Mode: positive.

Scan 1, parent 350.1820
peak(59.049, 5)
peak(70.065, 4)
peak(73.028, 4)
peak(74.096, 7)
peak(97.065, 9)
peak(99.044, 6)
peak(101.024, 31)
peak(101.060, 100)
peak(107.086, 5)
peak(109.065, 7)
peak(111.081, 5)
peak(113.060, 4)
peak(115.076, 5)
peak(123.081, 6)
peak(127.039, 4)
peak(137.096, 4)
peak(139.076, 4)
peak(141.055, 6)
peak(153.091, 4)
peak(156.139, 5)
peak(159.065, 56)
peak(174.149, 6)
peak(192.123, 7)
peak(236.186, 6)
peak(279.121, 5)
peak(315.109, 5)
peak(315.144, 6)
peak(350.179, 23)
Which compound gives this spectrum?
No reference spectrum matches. Tentative formulas, best first: C15H28NO8+, score 0.63. If C15H28NO8+: assigned ions: 315.144 C15H23O7+, 279.121 C15H19O5+, 236.186 C11H26NO4+, 192.123 C8H18NO4+, 174.149 C9H20NO2+, 159.065 C7H11O4+, 156.139 C9H18NO+, 153.091 C9H13O2+, 141.055 C7H9O3+, 139.076 C8H11O2+, 127.039 C6H7O3+, 123.081 C8H11O+, 115.076 C6H11O2+, 113.060 C6H9O2+, 111.081 C7H11O+, 109.065 C7H9O+, 107.086 C8H11+, 101.060 C5H9O2+, 101.024 C4H5O3+, 99.044 C5H7O2+, 97.065 C6H9O+, 73.028 C3H5O2+, 59.049 C3H7O+. RT = 3.0 min

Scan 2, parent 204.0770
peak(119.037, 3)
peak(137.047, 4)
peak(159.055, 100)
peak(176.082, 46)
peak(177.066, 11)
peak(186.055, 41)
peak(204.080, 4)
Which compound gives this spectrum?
Likely formula C10H9N3O2 ([M+H]+, ion C10H10N3O2+). Estimated probability 0.74. RT = 3.1 min.
Peaks: m/z 159.055 C9H7N2O+; m/z 176.082 C9H10N3O+; m/z 177.066 C9H9N2O2+

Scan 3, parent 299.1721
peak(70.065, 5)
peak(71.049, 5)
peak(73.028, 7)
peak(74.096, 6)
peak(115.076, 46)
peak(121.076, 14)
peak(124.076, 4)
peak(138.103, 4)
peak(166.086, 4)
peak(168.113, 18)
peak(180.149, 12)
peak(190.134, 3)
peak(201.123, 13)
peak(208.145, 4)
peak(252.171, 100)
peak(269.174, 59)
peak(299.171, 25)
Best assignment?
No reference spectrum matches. Tentative formulas, best first: C13H23N4O4+, score 0.23. Low-mass fragments fit 121.076 C7H9N2+, 74.096 C4H12N+, 73.028 C3H5O2+. RT = 3.1 min

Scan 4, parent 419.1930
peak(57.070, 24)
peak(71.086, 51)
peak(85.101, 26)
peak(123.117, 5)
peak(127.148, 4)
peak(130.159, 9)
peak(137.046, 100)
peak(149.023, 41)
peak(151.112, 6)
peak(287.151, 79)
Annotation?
Likely formula C20H26N4O6 ([M+H]+, ion C20H27N4O6+). Estimated probability 0.71. RT = 3.1 min.
Peaks: m/z 57.070 C4H9+; m/z 71.086 C5H11+; m/z 85.101 C6H13+; m/z 123.117 C9H15+; m/z 127.148 C9H19+; m/z 130.159 C8H20N+; m/z 137.046 C5H5N4O+; m/z 149.023 C8H5O3+; m/z 151.112 C10H15O+; m/z 287.151 C15H19N4O2+

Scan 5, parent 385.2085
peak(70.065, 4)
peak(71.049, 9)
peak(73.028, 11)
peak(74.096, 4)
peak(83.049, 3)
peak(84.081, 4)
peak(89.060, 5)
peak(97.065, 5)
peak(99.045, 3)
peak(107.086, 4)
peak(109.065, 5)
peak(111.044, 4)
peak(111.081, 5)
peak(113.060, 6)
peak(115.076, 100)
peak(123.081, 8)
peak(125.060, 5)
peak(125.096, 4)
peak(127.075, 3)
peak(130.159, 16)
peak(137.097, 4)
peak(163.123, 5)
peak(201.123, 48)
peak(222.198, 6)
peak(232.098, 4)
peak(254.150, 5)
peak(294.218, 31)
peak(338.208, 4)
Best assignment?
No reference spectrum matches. Tentative formulas, best first: C17H29N4O6+, score 0.10. Low-mass fragments fit 130.159 C8H20N+, 109.065 C7H9O+, 89.060 C4H9O2+, 73.028 C3H5O2+. RT = 3.5 min

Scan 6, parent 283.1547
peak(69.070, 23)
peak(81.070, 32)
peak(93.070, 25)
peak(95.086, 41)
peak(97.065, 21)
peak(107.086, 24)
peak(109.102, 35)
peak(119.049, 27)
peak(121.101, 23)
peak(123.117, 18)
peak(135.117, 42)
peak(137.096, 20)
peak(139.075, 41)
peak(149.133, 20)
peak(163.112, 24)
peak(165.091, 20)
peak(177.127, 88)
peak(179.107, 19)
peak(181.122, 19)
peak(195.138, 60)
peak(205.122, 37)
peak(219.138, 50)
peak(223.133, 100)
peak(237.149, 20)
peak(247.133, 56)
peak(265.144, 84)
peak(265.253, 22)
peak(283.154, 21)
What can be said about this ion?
Likely formula C15H22O5 ([M+H]+, ion C15H23O5+). Estimated probability 0.75. RT = 4.5 min.
Peaks: m/z 69.070 C5H9+; m/z 81.070 C6H9+; m/z 93.070 C7H9+; m/z 95.086 C7H11+; m/z 97.065 C6H9O+; m/z 107.086 C8H11+; m/z 109.102 C8H13+; m/z 119.049 C8H7O+; m/z 121.101 C9H13+; m/z 123.117 C9H15+; m/z 135.117 C10H15+; m/z 137.096 C9H13O+; m/z 139.075 C8H11O2+; m/z 149.133 C11H17+; m/z 163.112 C11H15O+; m/z 165.091 C10H13O2+; m/z 177.127 C12H17O+; m/z 179.107 C11H15O2+; m/z 181.122 C11H17O2+; m/z 195.138 C12H19O2+; m/z 205.122 C13H17O2+; m/z 219.138 C14H19O2+; m/z 223.133 C13H19O3+; m/z 237.149 C14H21O3+; m/z 247.133 C15H19O3+; m/z 265.144 C15H21O4+; m/z 283.154 C15H23O5+ precursor

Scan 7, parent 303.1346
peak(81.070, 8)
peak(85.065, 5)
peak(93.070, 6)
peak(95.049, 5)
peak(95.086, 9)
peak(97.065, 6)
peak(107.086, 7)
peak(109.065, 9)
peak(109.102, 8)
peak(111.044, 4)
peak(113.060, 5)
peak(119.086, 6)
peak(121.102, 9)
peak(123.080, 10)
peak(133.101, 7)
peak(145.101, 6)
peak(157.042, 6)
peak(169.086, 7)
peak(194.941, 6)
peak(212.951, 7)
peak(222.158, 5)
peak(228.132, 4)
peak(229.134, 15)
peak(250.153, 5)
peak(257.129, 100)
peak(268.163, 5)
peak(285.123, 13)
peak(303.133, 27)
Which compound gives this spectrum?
Likely formula C16H18N2O4 ([M+H]+, ion C16H19N2O4+). This scan alone may not settle the call. Estimated probability 0.80. RT = 4.8 min.
Peaks: m/z 81.070 C6H9+; m/z 85.065 C5H9O+; m/z 93.070 C7H9+; m/z 95.049 C6H7O+; m/z 95.086 C7H11+; m/z 97.065 C6H9O+; m/z 107.086 C8H11+; m/z 109.065 C7H9O+; m/z 109.102 C8H13+; m/z 111.044 C6H7O2+; m/z 113.060 C6H9O2+; m/z 119.086 C9H11+; m/z 121.102 C9H13+; m/z 123.080 C8H11O+; m/z 133.101 C10H13+; m/z 145.101 C11H13+; m/z 169.086 C9H13O3+; m/z 229.134 C14H17N2O+; m/z 257.129 C15H17N2O2+; m/z 285.123 C16H17N2O3+; m/z 303.133 C16H19N2O4+ precursor

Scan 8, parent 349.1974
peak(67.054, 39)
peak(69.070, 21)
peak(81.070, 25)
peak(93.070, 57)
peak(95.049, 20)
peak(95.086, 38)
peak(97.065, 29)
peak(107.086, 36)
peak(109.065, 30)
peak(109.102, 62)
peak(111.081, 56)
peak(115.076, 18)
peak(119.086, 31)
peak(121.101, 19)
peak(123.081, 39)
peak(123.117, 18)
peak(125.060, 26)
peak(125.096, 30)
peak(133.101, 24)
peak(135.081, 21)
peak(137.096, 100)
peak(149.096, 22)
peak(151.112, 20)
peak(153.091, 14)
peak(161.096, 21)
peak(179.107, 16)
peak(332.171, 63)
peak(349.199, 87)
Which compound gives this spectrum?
Likely formula C18H30O5 ([M+Na]+, ion C18H30NaO5+). This ion alone may not settle the call. Estimated probability 0.81. RT = 5.2 min.
Peaks: m/z 67.054 C5H7+; m/z 69.070 C5H9+; m/z 81.070 C6H9+; m/z 93.070 C7H9+; m/z 95.049 C6H7O+; m/z 95.086 C7H11+; m/z 97.065 C6H9O+; m/z 107.086 C8H11+; m/z 109.065 C7H9O+; m/z 109.102 C8H13+; m/z 111.081 C7H11O+; m/z 115.076 C6H11O2+; m/z 119.086 C9H11+; m/z 121.101 C9H13+; m/z 123.081 C8H11O+; m/z 123.117 C9H15+; m/z 125.060 C7H9O2+; m/z 125.096 C8H13O+; m/z 133.101 C10H13+; m/z 135.081 C9H11O+; m/z 137.096 C9H13O+; m/z 149.096 C10H13O+; m/z 151.112 C10H15O+; m/z 153.091 C9H13O2+; m/z 161.096 C11H13O+; m/z 179.107 C11H15O2+; m/z 349.199 C18H30NaO5+ precursor

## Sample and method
Source given for the study: Cyanobacteria
Acquired on: Q Exactive
Study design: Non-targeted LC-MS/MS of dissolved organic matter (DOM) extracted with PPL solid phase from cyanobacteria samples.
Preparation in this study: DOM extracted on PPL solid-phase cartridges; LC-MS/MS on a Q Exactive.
Extract: PPL solid phase extraction
Material: dissolved organic matter PPL extract
Study: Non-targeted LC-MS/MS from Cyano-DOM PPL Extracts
